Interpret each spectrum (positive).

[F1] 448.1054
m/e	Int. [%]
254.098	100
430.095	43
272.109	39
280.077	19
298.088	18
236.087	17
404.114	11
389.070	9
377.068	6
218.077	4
Precursor loses H2O to 430.095. Tentative formulas, best first: C13H26N3O10S2+ (86% of fragment height). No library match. It comes off at 2.9 min.

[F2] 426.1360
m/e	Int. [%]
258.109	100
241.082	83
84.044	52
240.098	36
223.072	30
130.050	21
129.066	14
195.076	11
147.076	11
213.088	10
By mass alone: 147.076 C5H11N2O3+, 130.050 C5H8NO3+, 129.066 C5H9N2O2+, 84.044 C4H6NO+. Tentative formulas, best first: C15H28N3O7S2+ (92% of fragment height). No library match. It comes off at 2.9 min.

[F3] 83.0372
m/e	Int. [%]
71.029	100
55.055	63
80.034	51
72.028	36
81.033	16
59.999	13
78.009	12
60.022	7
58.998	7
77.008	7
No confident formula. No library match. It comes off at 3.0 min.

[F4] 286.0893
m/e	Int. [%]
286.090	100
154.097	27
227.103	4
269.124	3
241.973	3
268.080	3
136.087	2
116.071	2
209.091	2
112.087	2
Best ion formula, uncertain: C10H17NNaO7+. This ion alone may not settle the call. It comes off at 3.0 min.

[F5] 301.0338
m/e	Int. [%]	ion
301.034	100	C15H9O7+ (precursor)
283.023	13
211.039	6	C13H7O3+
239.033	6
257.044	6	C14H9O5+
193.028	5
229.050	5	C13H9O4+
273.039	4	C14H9O6+
195.040	4
204.018	4
Best ion formula, uncertain: C15H9O7+. It comes off at 3.0 min.

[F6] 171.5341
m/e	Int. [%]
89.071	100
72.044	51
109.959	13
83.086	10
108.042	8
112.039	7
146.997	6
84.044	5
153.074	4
No confident formula. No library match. It comes off at 3.0 min.

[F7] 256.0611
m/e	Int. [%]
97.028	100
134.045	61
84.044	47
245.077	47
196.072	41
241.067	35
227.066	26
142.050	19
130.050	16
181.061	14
By mass alone: 130.050 C5H8NO3+, 97.028 C5H5O2+, 84.044 C4H6NO+. Tentative formulas, best first: C14H10NO4+ (45% of fragment height). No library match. It comes off at 3.1 min.

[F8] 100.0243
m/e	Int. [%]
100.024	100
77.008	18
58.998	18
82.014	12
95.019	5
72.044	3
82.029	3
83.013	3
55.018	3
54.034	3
Likely magnesium adduct ion: MgC2H6NO2+. It comes off at 3.1 min.

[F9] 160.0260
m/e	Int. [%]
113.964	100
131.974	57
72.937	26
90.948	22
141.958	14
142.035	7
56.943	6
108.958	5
Likely inorganic or metal-containing ion. It comes off at 3.1 min.

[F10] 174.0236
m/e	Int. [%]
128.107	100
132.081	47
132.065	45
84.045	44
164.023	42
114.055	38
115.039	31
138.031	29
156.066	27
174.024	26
By mass alone: 115.039 C5H7O3+, 114.055 C5H8NO2+, 84.045 C4H6NO+. No confident formula. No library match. It comes off at 3.1 min.

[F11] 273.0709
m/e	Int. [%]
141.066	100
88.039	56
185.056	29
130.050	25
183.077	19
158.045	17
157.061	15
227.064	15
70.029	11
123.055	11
Precursor loses CH2O2 to 227.064. Tentative formulas, best first: C10H13N2O7+ (82% of fragment height). Top candidate: [M+H]+ of C10H12N2O7. If C10H13N2O7+: assigned ions: 185.056 C7H9N2O4+, 183.077 C8H11N2O3+, 158.045 C6H8NO4+, 157.061 C6H9N2O3+, 141.066 C6H9N2O2+, 130.050 C5H8NO3+, 123.055 C6H7N2O+, 88.039 C3H6NO2+, 70.029 C3H4NO+. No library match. It comes off at 3.1 min.

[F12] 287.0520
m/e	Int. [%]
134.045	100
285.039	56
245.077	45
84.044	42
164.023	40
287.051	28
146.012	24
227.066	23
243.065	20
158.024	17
By mass alone: 84.044 C4H6NO+. No confident formula. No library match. It comes off at 3.2 min.

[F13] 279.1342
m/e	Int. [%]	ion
279.134	100	C14H19N2O4+ (precursor)
134.045	30	C4H8NO4+
269.061	29
220.060	24	C11H10NO4+
60.081	22	C3H10N+
84.044	22	C4H6NO+
245.077	19
146.060	13	C9H8NO+
148.039	12	C8H6NO2+
227.066	11
Best ion formula, uncertain: C14H19N2O4+. This scan alone may not settle the call. It comes off at 3.2 min.

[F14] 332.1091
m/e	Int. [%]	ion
106.050	100	C3H8NO3+
314.098	32	C12H16N3O7+
227.066	29	C9H11N2O5+
88.039	25	C3H6NO2+
60.045	22	C2H6NO+
203.066	21	C7H11N2O5+
84.044	19	C4H6NO+
181.061	18	C8H9N2O3+
199.072	11	C8H11N2O4+
296.088	11	C12H14N3O6+
Likely formula C12H17N3O8 ([M+H]+, ion C12H18N3O8+). It comes off at 3.2 min.
Candidates, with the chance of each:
  Glu-Asp-Ser, NC(CCC(=O)O)C(=O)NC(CC(=O)O)C(=O)NC(CO)C(=O)O as [M+H-H2O]+ 8%
  O=C(O)CC(NC(=O)C1CCC(=O)N1)C(=O)NC(CO)C(=O)O as [M+H]+ (in silico) 5%
  not listed 87%

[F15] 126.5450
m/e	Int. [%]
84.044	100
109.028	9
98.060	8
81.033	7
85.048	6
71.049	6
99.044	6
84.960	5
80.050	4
No confident formula. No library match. It comes off at 3.2 min.

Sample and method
Organism or sample type: Homo sapiens
Sample metadata: method: LC-MS/MS positive, data-dependent MS2 setting IE1; material: meconium
Title: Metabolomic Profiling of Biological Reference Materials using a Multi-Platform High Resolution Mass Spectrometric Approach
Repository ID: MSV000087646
